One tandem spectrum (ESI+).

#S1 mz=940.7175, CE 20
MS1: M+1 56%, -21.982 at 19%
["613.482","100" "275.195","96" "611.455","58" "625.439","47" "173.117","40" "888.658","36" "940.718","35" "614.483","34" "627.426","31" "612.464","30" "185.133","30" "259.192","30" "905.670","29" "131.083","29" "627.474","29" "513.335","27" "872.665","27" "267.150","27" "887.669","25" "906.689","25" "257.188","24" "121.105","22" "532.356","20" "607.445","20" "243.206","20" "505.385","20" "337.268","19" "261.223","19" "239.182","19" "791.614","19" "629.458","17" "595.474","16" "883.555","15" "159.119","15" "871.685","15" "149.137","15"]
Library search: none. No formula scored well. It comes off at 4.6 min.

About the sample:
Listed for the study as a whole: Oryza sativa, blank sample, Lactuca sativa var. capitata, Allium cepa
Acquired on: Waters Xevo G2 Q-Tof
Sample metadata: biomaterial provider: National BioResource Project; tissue: seed; cultivar: TK780; organism: Glycine max
Dataset: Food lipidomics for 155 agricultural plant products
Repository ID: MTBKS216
